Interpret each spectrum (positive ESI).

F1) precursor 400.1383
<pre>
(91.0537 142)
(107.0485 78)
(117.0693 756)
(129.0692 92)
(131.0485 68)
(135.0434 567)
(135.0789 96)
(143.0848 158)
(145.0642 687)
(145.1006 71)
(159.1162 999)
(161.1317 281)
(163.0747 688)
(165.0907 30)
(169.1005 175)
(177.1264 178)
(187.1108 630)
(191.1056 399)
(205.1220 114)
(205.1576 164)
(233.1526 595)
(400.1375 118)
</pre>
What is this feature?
Small ions: 169.1005 C13H13+, 161.1317 C12H17+, 159.1162 C12H15+, 145.1006 C11H13+, 143.0848 C11H11+, 129.0692 C10H9+, 117.0693 C9H9+, 107.0485 C7H7O+, 91.0537 C7H7+. Ranked ion formulas (unconfirmed): C21H22NO7+ (97% of fragment height). RT = 11.3 min

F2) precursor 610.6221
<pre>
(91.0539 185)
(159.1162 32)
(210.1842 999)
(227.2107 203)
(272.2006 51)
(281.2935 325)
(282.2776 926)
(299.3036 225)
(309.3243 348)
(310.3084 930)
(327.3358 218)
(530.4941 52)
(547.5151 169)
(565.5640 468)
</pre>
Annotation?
Ion formula probably C38H80N3O2+. (p = 0.58). RT = 11.3 min.
Possible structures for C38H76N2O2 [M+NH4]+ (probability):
CCCCCCCCCCCCCCCCCC(=O)NCCNC(=O)CCCCCCCCCCCCCCCCC, p=0.47
something else, p=0.53
Assigned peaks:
565.5640 C36H73N2O2+ (loss of C2H7N)
327.3358 C20H43N2O+
310.3084 C20H40NO+
309.3243 C20H41N2+
299.3036 C18H39N2O+
282.2776 C18H36NO+
281.2935 C18H37N2+
227.2107 C13H27N2O+
210.1842 C13H24NO+
91.0539 C7H7+

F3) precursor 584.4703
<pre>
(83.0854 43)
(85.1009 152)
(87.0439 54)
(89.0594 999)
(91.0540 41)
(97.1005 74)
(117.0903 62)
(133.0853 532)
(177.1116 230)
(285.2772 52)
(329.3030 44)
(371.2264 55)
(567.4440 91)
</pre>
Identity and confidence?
[M+NH4]+ of C30H62O9; a weak lead is CCCCCCCCCCCCCCOCCOCCOCCOCCOCCOCCOCCOCCO or something close to it. (p = 0.65). RT = 11.3 min.
Possible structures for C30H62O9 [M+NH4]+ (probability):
CCCCCCCCCCCCCCOCCOCCOCCOCCOCCOCCOCCOCCO, p=0.65
something else, p=0.35
Assigned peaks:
567.4440 C30H63O9+ (loss of NH3)
371.2264 C16H35O9+
285.2772 C18H37O2+
177.1116 C8H17O4+
133.0853 C6H13O3+
117.0903 C6H13O2+
97.1005 C7H13+
91.0540 C7H7+
89.0594 C4H9O2+
87.0439 C4H7O2+
85.1009 C6H13+
83.0854 C6H11+

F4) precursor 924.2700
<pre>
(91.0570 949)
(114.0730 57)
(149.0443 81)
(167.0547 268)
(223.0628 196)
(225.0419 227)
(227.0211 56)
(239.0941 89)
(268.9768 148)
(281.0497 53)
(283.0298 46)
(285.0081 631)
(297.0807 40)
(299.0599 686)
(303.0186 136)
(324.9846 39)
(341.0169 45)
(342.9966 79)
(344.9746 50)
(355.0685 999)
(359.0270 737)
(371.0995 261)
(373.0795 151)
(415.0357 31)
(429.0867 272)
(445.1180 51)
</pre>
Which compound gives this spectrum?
Likely siloxane background ion. (p = 0.95). RT = 11.3 min

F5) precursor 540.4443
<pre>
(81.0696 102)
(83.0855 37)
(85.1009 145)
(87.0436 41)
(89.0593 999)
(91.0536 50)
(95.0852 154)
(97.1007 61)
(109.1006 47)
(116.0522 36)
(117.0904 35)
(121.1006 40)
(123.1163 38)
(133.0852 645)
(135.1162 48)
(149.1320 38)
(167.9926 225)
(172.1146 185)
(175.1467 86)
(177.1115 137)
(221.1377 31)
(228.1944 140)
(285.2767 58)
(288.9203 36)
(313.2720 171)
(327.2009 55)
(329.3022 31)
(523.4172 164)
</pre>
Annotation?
C28H62NO8+; most likely C28H58O8 as [M+NH4]+. No structure assigned. (p = 0.74). RT = 11.3 min.
Possible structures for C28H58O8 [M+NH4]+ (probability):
CCCCCCCCCCCCCCOCCOCCOCCOCCOCCOCCOCCO, p=0.38
something else, p=0.62
Assigned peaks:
523.4172 C28H59O8+ (loss of NH3)
327.2009 C14H31O8+
285.2767 C18H37O2+
228.1944 C13H26NO2+
175.1467 C13H19+
135.1162 C10H15+
121.1006 C9H13+
109.1006 C8H13+
97.1007 C7H13+
95.0852 C7H11+
91.0536 C7H7+
87.0436 C4H7O2+
85.1009 C6H13+
81.0696 C6H9+

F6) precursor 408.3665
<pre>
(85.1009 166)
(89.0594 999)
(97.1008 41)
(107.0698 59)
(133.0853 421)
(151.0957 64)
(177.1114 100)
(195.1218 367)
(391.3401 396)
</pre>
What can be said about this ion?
[M+NH4]+ of C22H46O5; a weak lead is 2-[2-[2-(2-tetradecoxyethoxy)ethoxy]ethoxy]ethanol, CCCCCCCCCCCCCCOCCOCCOCCOCCO or something close to it. (p = 0.69). RT = 11.3 min.
Possible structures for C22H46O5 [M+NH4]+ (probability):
2-[2-[2-(2-tetradecoxyethoxy)ethoxy]ethoxy]ethanol, CCCCCCCCCCCCCCOCCOCCOCCOCCO, p=0.69
something else, p=0.31
Assigned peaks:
391.3401 C22H47O5+ (loss of NH3)
195.1218 C8H19O5+
151.0957 C6H15O4+
107.0698 C4H11O3+
97.1008 C7H13+
85.1009 C6H13+

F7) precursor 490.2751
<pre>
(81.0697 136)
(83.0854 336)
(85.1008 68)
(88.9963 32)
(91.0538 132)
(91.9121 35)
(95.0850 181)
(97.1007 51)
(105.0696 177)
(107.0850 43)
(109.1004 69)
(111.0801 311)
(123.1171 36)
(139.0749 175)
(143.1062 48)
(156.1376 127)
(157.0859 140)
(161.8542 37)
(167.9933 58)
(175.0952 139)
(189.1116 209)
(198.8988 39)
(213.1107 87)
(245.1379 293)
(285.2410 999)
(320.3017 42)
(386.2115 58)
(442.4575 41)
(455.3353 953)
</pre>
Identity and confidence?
Small ions: 157.0859 C8H13O3+, 156.1376 C9H18NO+, 139.0749 C8H11O2+, 111.0801 C7H11O+, 109.1004 C8H13+, 105.0696 C8H9+, 97.1007 C7H13+, 95.0850 C7H11+, 91.0538 C7H7+, 85.1008 C6H13+, 83.0854 C6H11+, 81.0697 C6H9+. RT = 11.3 min

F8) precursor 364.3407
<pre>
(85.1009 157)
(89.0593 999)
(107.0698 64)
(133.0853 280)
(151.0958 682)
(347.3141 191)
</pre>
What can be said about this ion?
[M+NH4]+ of C20H42O4; a weak lead is 2-[2-(2-tetradecoxyethoxy)ethoxy]ethanol, CCCCCCCCCCCCCCOCCOCCOCCO or something close to it. Class: Organooxygen compounds. (p = 0.61). RT = 11.3 min.
Possible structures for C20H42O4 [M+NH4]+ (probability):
2-[2-(2-tetradecoxyethoxy)ethoxy]ethanol, CCCCCCCCCCCCCCOCCOCCOCCO, p=0.61
something else, p=0.39
Assigned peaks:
347.3141 C20H43O4+ (loss of NH3)
151.0958 C6H15O4+
107.0698 C4H11O3+
85.1009 C6H13+

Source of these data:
Source given for the study: environmental samples
Acquired on: Q Exactive
Sample: method: C18 reverse phase, positive mode, Q Exactive; extract: solid phase extraction (PPL), methanol; material: soil dissolved organic matter
Title: Soil DOM
